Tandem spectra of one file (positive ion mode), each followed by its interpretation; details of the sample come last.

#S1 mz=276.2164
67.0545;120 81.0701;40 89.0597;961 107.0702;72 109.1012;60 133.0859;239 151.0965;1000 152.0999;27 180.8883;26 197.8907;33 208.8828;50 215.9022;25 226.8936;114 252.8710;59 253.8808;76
Ion formula probably C14H30NO4+. Estimated probability 0.83. Eluted at 6.0 min.
Candidates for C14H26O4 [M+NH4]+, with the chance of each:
  0.17 2-[2-(2-octa-2,7-dienoxyethoxy)ethoxy]ethanol, C=CCCCC=CCOCCOCCOCCO
  0.83 none of these
Assigned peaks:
  151.0965 C6H15O4+
  109.1012 C8H13+
  107.0702 C4H11O3+
  81.0701 C6H9+
  67.0545 C5H7+

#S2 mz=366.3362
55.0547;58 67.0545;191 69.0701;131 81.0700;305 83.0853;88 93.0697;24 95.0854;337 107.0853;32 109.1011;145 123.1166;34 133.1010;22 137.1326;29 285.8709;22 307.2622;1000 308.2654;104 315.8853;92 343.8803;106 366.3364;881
Tentatively the lipid FA 18:2 ester of choline (C23H44NO2, [M]+). Estimated probability 0.64. Eluted at 6.7 min.
Assigned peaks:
  366.3364 C23H44NO2+ (precursor)
  307.2622 C20H35O2+ loss of C3H9N
  109.1011 C8H13+
  95.0854 C7H11+
  83.0853 C6H11+
  81.0700 C6H9+
  69.0701 C5H9+
  67.0545 C5H7+
  55.0547 C4H7+

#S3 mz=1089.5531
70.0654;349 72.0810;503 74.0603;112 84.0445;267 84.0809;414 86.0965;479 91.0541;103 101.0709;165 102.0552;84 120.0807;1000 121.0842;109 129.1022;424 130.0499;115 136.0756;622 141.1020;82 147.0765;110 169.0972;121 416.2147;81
Fragments with one fitting formula: 169.0972 C8H13N2O2+, 147.0765 C5H11N2O3+, 141.1020 C7H13N2O+, 136.0756 C8H10NO+, 130.0499 C5H8NO3+, 129.1022 C6H13N2O+, 120.0807 C8H10N+, 102.0552 C4H8NO2+, 101.0709 C4H9N2O+, 91.0541 C7H7+, 86.0965 C5H12N+, 84.0809 C5H10N+, 84.0445 C4H6NO+, 74.0603 C3H8NO+, 72.0810 C4H10N+, 70.0654 C4H8N+. Eluted at 6.5 min.

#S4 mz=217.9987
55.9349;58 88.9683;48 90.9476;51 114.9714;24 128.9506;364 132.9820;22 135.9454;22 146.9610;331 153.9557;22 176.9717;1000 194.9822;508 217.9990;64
Likely inorganic or metal-containing ion. Estimated probability 0.80. Eluted at 6.1 min.

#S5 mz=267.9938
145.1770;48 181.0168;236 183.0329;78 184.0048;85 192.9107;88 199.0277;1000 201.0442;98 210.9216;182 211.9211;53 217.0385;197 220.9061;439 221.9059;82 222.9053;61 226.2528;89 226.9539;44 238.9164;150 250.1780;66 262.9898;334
Likely metal adduct ion. Estimated probability 0.72. Eluted at 6.0 min.

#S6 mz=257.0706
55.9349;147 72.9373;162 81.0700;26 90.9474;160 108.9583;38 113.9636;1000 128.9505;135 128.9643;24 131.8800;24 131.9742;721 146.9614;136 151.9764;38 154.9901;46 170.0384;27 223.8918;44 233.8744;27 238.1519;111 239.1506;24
Reads as iron adduct ion (FeC10H19NO3+). Estimated probability 0.74. Eluted at 6.1 min.

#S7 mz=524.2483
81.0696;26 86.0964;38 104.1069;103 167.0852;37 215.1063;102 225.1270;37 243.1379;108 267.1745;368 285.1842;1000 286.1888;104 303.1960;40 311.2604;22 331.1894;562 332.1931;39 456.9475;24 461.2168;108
C26H38NO10+; most likely C26H34O10 as [M+NH4]+. No structure assigned. Likely class: Prenol lipids. Estimated probability 0.88. Eluted at 6.3 min.
Assigned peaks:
  461.2168 C25H33O8+ loss of CH5NO2
  331.1894 C20H27O4+
  285.1842 C19H25O2+
  267.1745 C19H23O+
  243.1379 C16H19O2+
  215.1063 C14H15O2+

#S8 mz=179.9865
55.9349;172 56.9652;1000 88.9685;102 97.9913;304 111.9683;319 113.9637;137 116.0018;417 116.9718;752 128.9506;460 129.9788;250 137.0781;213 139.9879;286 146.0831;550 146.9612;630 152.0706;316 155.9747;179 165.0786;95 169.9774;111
Likely inorganic or metal-containing ion. Estimated probability 0.80. Eluted at 6.0 min.

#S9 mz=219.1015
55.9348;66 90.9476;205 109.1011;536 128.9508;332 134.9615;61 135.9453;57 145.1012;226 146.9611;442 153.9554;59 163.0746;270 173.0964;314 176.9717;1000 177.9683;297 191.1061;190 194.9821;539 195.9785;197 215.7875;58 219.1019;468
Ion formula probably C13H15O3+. Much of the strong signal is not assigned to this ion. Eluted at 5.2 min.

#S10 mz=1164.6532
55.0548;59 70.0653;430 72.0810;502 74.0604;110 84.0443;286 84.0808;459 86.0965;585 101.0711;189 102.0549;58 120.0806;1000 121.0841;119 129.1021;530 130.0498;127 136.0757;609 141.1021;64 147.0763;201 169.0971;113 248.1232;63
Fragments with one fitting formula: 169.0971 C8H13N2O2+, 147.0763 C5H11N2O3+, 141.1021 C7H13N2O+, 136.0757 C8H10NO+, 130.0498 C5H8NO3+, 129.1021 C6H13N2O+, 120.0806 C8H10N+, 102.0549 C4H8NO2+, 101.0711 C4H9N2O+, 86.0965 C5H12N+, 84.0808 C5H10N+, 84.0443 C4H6NO+, 74.0604 C3H8NO+, 72.0810 C4H10N+, 70.0653 C4H8N+, 55.0548 C4H7+. Eluted at 6.3 min.

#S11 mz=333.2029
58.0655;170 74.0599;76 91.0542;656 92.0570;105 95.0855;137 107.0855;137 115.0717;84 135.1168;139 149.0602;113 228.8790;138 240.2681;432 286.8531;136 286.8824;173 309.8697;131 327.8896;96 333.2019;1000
Ion formula probably C18H30NaO4+. The call may need more than this one scan. Eluted at 6.8 min.

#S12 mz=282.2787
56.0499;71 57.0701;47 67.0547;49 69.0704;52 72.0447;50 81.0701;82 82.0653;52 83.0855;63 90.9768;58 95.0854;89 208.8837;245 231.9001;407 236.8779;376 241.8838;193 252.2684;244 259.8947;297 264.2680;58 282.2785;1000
The ion is C18H36NO+. Much of the strong signal is not assigned to this ion. Eluted at 6.1 min.

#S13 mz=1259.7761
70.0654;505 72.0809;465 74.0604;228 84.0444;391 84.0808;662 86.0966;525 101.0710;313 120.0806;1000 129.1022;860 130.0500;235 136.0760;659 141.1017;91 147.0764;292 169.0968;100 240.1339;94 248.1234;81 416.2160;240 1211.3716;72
Fragments with one fitting formula: 147.0764 C5H11N2O3+, 136.0760 C8H10NO+, 130.0500 C5H8NO3+, 129.1022 C6H13N2O+, 120.0806 C8H10N+, 101.0710 C4H9N2O+, 86.0966 C5H12N+, 84.0808 C5H10N+, 84.0444 C4H6NO+, 74.0604 C3H8NO+, 72.0809 C4H10N+, 70.0654 C4H8N+. Eluted at 6.4 min.

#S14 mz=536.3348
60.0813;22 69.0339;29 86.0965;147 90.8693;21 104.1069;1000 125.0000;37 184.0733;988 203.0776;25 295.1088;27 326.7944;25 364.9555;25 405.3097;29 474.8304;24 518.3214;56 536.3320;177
Tentatively the lipid LPC 18:2;O (C26H50NO8P, [M+H]+). Estimated probability 0.95. Eluted at 6.0 min.
Assigned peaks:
  536.3320 C26H51NO8P+ (precursor)
  518.3214 C26H49NO7P+ loss of H2O
  184.0733 C5H15NO4P+
  104.1069 C5H14NO+
  86.0965 C5H12N+

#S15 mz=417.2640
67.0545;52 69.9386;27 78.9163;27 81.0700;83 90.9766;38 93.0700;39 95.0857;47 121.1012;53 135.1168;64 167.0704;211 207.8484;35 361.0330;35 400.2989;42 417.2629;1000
Ranked ion formulas (unconfirmed): C25H37O5+ (score 0.37, explains 63%). Fragments with one fitting formula: 135.1168 C10H15+, 121.1012 C9H13+, 95.0857 C7H11+, 93.0700 C7H9+, 81.0700 C6H9+, 67.0545 C5H7+. Eluted at 6.9 min.

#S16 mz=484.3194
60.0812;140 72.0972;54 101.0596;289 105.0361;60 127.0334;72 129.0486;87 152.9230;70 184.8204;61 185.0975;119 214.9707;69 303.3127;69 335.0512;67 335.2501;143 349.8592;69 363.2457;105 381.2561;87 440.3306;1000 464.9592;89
Ion formula probably C25H46N3O4S+. Estimated probability 0.63. Eluted at 6.5 min.
Candidates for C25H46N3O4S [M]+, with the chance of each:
  0.14 CCCCCCCCCCCCCCC(Sc1ncc(CC(C(=O)O)[N+](C)(C)C)[nH]1)C(=O)O (in silico)
  0.86 none of these
Assigned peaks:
  440.3306 C24H46N3O2S+ loss of CO2
  381.2561 C21H37N2O2S+
  363.2457 C21H35N2OS+
  335.2501 C20H35N2S+
  129.0486 C5H9N2S+
  105.0361 C4H9OS+
  101.0596 C5H9O2+
  60.0812 C3H10N+

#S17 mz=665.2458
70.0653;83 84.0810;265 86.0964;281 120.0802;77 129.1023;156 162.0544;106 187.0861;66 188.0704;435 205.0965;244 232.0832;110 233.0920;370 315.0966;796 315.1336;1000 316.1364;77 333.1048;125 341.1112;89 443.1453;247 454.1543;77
Fragments with one fitting formula: 129.1023 C6H13N2O+, 120.0802 C8H10N+, 86.0964 C5H12N+, 84.0810 C5H10N+, 70.0653 C4H8N+. Eluted at 5.7 min.

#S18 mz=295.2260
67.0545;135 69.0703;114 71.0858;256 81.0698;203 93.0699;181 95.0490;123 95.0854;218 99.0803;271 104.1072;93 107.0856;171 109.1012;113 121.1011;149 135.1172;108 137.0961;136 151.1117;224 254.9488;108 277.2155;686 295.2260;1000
C18H31O3+; most likely C18H30O3 as [M+H]+. No structure assigned. Estimated probability 0.88. Eluted at 6.0 min.
Assigned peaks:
  295.2260 C18H31O3+ (precursor)
  277.2155 C18H29O2+ loss of H2O
  151.1117 C10H15O+
  137.0961 C9H13O+
  135.1172 C10H15+
  121.1011 C9H13+
  109.1012 C8H13+
  107.0856 C8H11+
  99.0803 C6H11O+
  95.0854 C7H11+
  95.0490 C6H7O+
  93.0699 C7H9+
  81.0698 C6H9+
  71.0858 C5H11+
  69.0703 C5H9+
  67.0545 C5H7+

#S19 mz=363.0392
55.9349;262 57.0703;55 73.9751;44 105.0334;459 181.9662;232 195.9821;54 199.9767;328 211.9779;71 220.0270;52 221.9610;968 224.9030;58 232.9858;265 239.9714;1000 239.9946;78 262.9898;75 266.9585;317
Likely inorganic or metal-containing ion. Estimated probability 0.80. Eluted at 6.0 min.

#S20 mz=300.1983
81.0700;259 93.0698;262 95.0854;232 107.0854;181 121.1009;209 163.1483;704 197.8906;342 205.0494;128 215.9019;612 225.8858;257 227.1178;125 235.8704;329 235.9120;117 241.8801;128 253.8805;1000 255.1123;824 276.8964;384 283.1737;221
The ion is C16H30NO2S+. This scan alone may not settle the call. Much of the strong signal is not assigned to this ion. Eluted at 5.4 min.

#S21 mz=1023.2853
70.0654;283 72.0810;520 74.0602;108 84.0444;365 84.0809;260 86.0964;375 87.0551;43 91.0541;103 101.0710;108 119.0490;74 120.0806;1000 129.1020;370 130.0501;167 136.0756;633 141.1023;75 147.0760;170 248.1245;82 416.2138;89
Fragments with one fitting formula: 147.0760 C5H11N2O3+, 141.1023 C7H13N2O+, 136.0756 C8H10NO+, 130.0501 C5H8NO3+, 129.1020 C6H13N2O+, 120.0806 C8H10N+, 101.0710 C4H9N2O+, 91.0541 C7H7+, 86.0964 C5H12N+, 84.0809 C5H10N+, 84.0444 C4H6NO+, 74.0602 C3H8NO+, 72.0810 C4H10N+, 70.0654 C4H8N+. Eluted at 6.8 min.

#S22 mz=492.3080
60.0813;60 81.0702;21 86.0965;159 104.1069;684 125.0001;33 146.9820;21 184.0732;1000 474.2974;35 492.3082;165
Tentatively the lipid LPC 16:2 (C24H46NO7P, [M+H]+). Estimated probability 0.66. Eluted at 6.7 min.
Assigned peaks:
  492.3082 C24H47NO7P+ (precursor)
  184.0732 C5H15NO4P+
  104.1069 C5H14NO+
  86.0965 C5H12N+
  60.0813 C3H10N+

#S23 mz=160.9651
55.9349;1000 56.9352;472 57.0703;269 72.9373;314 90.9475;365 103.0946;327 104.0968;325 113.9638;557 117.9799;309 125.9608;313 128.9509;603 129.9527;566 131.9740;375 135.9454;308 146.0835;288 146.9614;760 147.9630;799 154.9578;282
Likely inorganic or metal-containing ion. Estimated probability 0.80. Eluted at 6.0 min.

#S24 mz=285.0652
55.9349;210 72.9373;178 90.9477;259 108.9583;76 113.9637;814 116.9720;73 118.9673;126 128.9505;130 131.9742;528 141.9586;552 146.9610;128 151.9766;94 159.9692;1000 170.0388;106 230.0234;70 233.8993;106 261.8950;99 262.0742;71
Reads as iron adduct ion (FeC8H22N2O3Cl+). Estimated probability 0.90. Eluted at 6.1 min.

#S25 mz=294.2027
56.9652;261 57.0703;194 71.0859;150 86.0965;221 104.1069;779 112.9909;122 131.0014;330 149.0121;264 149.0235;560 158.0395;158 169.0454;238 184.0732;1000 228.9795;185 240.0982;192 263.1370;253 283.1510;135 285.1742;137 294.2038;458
Fragments with one fitting formula: 104.1069 C5H14NO+, 86.0965 C5H12N+, 71.0859 C5H11+, 57.0703 C4H9+. Eluted at 6.8 min.

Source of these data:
Source: Homo sapiens
Acquired on: Q Exactive
Extract: 80% ethanol
Method: Luna 1.6 um C18 PS
Dose: dilution factor 1
Material: serum (NIST SRM 1950)
Study: NIST Standard Reference Material Human Serum - Column Comparability
Keywords: GNPS, NIST, Serum, Chromatography
Accession: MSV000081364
